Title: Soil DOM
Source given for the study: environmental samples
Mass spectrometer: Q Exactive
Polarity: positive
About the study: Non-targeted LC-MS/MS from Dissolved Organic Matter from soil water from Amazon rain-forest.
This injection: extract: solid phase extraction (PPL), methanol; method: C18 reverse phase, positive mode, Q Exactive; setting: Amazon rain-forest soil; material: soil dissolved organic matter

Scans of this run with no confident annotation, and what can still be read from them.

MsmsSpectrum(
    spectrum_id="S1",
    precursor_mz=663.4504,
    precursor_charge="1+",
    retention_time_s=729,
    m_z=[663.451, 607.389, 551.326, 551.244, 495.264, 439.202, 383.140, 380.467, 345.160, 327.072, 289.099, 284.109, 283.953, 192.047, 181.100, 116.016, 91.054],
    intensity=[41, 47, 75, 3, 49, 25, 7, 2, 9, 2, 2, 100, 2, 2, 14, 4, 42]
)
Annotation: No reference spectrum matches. Formula: undetermined. Fragments with one fitting formula: 91.054 C7H7+. Commonly read as 91.054 (benzyl or tropylium), though other structures fit.

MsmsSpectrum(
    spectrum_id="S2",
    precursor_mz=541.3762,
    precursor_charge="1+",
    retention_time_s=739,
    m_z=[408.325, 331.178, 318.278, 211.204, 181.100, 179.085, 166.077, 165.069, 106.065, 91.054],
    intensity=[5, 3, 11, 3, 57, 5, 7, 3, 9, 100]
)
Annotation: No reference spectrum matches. Formula: undetermined. Fragments with one fitting formula: 106.065 C7H8N+, 91.054 C7H7+. Commonly read as 91.054 (benzyl or tropylium), though other structures fit.

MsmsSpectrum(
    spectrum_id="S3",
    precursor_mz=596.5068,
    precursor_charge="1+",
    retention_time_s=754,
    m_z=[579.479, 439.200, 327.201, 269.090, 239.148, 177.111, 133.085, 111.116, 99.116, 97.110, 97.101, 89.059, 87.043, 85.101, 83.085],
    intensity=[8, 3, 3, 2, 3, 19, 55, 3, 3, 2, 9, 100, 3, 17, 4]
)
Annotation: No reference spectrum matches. Formula: undetermined. Fragments with one fitting formula: 133.085 C6H13O3+, 97.101 C7H13+, 89.059 C4H9O2+, 85.101 C6H13+. Commonly read as 133.085 (polyethylene glycol unit), 89.059 (polyethylene glycol unit), though other structures fit.

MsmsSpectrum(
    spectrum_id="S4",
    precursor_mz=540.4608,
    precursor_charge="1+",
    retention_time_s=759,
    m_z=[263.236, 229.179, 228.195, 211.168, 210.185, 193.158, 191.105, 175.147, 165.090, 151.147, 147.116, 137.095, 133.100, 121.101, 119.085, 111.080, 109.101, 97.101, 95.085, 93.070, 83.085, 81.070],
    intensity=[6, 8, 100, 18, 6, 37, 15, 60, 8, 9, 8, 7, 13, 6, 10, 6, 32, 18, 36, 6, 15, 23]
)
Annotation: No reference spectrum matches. Formula: undetermined. Fragments with one fitting formula: 165.090 C10H13O2+, 151.147 C11H19+, 147.116 C11H15+, 137.095 C9H13O+, 133.100 C10H13+, 121.101 C9H13+, 119.085 C9H11+, 111.080 C7H11O+, 109.101 C8H13+, 97.101 C7H13+, 95.085 C7H11+, 93.070 C7H9+, 83.085 C6H11+, 81.070 C6H9+.

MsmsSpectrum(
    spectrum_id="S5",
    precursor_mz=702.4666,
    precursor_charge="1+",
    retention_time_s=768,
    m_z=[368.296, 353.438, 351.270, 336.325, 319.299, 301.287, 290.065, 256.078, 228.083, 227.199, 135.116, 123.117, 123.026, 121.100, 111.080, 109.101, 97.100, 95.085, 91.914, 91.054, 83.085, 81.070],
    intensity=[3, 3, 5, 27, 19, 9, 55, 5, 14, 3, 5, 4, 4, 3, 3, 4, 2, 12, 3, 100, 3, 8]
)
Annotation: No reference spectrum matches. Formula: undetermined. Fragments with one fitting formula: 95.085 C7H11+, 91.054 C7H7+, 81.070 C6H9+. Commonly read as 91.054 (benzyl or tropylium), though other structures fit.

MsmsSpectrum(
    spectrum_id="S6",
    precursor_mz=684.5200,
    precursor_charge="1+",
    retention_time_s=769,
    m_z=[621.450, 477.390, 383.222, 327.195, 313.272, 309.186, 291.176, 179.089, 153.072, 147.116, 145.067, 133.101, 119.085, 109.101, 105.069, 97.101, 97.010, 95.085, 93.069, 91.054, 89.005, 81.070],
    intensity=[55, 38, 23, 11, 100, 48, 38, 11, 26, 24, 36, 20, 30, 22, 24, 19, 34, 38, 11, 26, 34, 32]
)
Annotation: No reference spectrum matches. Formula: undetermined. Fragments with one fitting formula: 147.116 C11H15+, 133.101 C10H13+, 119.085 C9H11+, 109.101 C8H13+, 105.069 C8H9+, 97.101 C7H13+, 95.085 C7H11+, 93.069 C7H9+, 91.054 C7H7+, 81.070 C6H9+. Commonly read as 91.054 (benzyl or tropylium), though other structures fit.

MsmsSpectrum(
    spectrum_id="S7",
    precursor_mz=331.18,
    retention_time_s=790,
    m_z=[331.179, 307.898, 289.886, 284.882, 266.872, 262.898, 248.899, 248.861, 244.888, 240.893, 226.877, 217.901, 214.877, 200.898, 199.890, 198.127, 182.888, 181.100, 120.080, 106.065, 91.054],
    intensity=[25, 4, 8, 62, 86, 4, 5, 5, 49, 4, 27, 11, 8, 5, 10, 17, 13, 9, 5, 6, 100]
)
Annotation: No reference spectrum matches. Formula: undetermined. Fragments with one fitting formula: 106.065 C7H8N+, 91.054 C7H7+. Commonly read as 91.054 (benzyl or tropylium), though other structures fit.
